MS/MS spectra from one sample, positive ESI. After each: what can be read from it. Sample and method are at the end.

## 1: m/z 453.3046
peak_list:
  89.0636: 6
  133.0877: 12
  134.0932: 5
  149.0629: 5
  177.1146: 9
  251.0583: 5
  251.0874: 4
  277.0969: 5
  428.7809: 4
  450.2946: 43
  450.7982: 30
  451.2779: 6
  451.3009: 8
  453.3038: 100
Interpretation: Best ion formula, uncertain: C22H45O9+. The call may need more than this one scan. Observed at 7.2 min.

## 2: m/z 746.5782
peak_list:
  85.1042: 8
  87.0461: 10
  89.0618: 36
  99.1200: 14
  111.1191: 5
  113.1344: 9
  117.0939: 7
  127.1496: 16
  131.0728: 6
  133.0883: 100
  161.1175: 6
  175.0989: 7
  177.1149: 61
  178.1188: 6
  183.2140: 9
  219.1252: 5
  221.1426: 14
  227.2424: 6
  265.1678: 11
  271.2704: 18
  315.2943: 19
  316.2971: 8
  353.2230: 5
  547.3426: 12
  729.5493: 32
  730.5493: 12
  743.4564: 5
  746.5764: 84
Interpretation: Mass differences fit NH3 to 729.5493. Low-mass fragments fit 127.1496 C9H19+. Observed at 7.3 min.

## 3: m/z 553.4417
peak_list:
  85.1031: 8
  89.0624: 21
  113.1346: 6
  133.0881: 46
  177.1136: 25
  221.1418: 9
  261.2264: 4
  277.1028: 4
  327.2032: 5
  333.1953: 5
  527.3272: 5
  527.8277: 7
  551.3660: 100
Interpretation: Best ion formula, uncertain: C28H61N2O8+. Another ion of the same compound would help confirm this. Some main peaks are unassigned, so the spectrum may be mixed. Observed at 7.3 min.

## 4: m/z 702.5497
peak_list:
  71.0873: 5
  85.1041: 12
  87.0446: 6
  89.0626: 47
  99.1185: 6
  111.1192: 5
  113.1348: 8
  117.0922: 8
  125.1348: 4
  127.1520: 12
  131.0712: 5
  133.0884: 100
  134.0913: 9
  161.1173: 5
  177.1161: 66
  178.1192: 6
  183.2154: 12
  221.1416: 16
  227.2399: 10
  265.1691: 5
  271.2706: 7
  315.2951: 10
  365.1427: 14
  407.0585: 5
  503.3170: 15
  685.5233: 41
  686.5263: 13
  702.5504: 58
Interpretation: Mass differences fit NH3 to 685.5233. Low-mass fragments fit 99.1185 C7H15+, 87.0446 C4H7O2+. Observed at 7.3 min.

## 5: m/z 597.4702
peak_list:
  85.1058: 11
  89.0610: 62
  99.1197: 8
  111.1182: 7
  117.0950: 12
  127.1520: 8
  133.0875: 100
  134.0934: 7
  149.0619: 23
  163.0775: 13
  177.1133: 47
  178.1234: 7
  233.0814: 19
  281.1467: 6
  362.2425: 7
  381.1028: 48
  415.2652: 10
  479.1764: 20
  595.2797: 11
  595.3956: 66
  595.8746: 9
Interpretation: Low-mass fragments fit 111.1182 C8H15+, 89.0610 C4H9O2+. Observed at 7.3 min.

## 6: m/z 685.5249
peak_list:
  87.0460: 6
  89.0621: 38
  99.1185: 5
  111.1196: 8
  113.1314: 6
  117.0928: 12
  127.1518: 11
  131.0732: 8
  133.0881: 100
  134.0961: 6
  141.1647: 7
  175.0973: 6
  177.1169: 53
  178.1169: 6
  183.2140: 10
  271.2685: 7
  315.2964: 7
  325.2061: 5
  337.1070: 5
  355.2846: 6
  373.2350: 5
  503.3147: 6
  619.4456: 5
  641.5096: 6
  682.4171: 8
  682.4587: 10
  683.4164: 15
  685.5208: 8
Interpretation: Low-mass fragments fit 141.1647 C10H21+, 117.0928 C6H13O2+, 113.1314 C8H17+, 99.1185 C7H15+. Observed at 7.4 min.

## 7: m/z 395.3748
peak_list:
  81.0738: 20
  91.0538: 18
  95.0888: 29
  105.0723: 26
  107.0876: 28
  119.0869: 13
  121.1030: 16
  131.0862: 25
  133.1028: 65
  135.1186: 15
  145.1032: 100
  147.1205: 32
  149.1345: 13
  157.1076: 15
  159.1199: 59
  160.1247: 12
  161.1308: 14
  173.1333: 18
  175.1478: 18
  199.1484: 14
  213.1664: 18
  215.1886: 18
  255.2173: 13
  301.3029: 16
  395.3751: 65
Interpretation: Low-mass fragments fit 135.1186 C10H15+, 121.1030 C9H13+. Observed at 7.8 min.

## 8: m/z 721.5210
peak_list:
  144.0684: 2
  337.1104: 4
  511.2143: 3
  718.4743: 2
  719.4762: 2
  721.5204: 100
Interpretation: Best ion formula, uncertain: C40H74NaO9+. Another ion of the same compound would help confirm this. Observed at 7.8 min.

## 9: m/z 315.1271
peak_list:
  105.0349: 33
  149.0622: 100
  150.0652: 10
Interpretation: Best ion formula, uncertain: C18H19O5+. Some main peaks are unassigned, so the spectrum may be mixed. Observed at 8.0 min.

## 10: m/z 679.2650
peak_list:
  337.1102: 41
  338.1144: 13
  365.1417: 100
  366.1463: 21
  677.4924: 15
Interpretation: Candidate ion formulas, none certain: C33H43O15+ (score 0.16, explains 83%). Observed at 8.1 min.

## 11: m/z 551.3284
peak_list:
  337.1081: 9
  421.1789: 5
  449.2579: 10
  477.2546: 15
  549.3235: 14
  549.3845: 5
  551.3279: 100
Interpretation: C33H44FN2O4+; most likely C33H43FN2O4 as [M+H]+. No structure assigned. A better scan would help confirm this. (p = 0.71). Observed at 8.4 min.
Ranked candidates for C33H43FN2O4 [M+H]+: Cc1nc2c(cc(C3CCC(C)(C)CC3)n2C)c(-c2cc(F)c3c(c2C)CCCO3)c1C(OC(C)(C)C)C(=O)O (27%); other (73%)
Annotated peaks: 421.1789 C26H26FO4+; 477.2546 C29H34FN2O3+ loss of C4H10O

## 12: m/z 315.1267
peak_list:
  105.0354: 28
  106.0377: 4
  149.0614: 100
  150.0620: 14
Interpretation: Likely Diethylene glycol dibenzoate, O=C(OCCOCCOC(=O)c1ccccc1)c1ccccc1 or a close isomer (C18H18O5, [M+H]+). (p = 0.89). Observed at 8.4 min.
Ranked candidates for C18H18O5 [M+H]+: Diethylene glycol dibenzoate, O=C(OCCOCCOC(=O)c1ccccc1)c1ccccc1 (45%); other (55%)
Annotated peaks: 149.0614 C9H9O2+

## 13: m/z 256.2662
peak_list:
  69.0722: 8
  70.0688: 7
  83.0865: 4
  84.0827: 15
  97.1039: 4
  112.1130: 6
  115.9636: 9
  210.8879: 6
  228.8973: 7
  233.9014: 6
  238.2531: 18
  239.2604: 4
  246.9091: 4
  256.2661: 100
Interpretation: Ion formula C16H34NO+; adduct and structure open. A better scan would help confirm this. Observed at 8.7 min.

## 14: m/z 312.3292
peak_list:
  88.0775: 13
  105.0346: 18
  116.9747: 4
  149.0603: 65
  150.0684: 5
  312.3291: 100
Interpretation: Ion formula C20H42NO+; adduct and structure open. A better scan would help confirm this. Observed at 8.9 min.

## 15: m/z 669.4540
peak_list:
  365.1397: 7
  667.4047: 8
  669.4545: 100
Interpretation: Best ion formula, uncertain: C35H67NaO8P+. Another ion of the same compound would help confirm this. Observed at 8.9 min.

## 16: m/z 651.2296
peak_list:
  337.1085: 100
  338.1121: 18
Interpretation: Candidate ion formulas, none certain: C31H39O15+ (score 0.27, explains 81%). Observed at 9.0 min.

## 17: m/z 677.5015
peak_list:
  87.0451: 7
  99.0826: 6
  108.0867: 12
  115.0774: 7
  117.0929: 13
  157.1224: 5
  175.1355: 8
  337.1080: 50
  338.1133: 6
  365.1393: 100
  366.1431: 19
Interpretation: Best ion formula, uncertain: C37H70N2NaO7+. A better scan would help confirm this. Observed at 9.0 min.

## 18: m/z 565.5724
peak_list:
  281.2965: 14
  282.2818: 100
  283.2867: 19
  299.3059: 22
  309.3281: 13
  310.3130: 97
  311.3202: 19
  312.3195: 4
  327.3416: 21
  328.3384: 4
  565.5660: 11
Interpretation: Tentatively N-[2-(hexadecanoylamino)ethyl]octadecanamide, CCCCCCCCCCCCCCCCCC(=O)NCCNC(=O)CCCCCCCCCCCCCCC or a related isomer (C36H72N2O2, [M+H]+). A better scan would help confirm this. (p = 0.67). Observed at 9.1 min.
Ranked candidates for C36H72N2O2 [M+H]+: N-[2-(hexadecanoylamino)ethyl]octadecanamide, CCCCCCCCCCCCCCCCCC(=O)NCCNC(=O)CCCCCCCCCCCCCCC (67%); other (33%)
Annotated peaks: 281.2965 C18H37N2+; 282.2818 C18H36NO+; 299.3059 C18H39N2O+; 309.3281 C20H41N2+; 310.3130 C20H40NO+; 565.5660 precursor

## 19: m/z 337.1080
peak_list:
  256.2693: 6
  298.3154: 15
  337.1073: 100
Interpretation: Best ion formula, uncertain: C18H18NaO5+. A better scan would help confirm this. Observed at 9.1 min.

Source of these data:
Sample origin: Homo sapiens
Acquired on: maXis
Preparation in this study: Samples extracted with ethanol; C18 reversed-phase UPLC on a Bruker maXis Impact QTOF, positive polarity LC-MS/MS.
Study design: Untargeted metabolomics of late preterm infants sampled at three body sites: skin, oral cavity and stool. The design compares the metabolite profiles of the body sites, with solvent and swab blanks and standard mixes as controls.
Material: skin swab
Clinical group: healthy late preterm infant
Method: C18 RP-UPLC maXis Impact positive mode
Keywords: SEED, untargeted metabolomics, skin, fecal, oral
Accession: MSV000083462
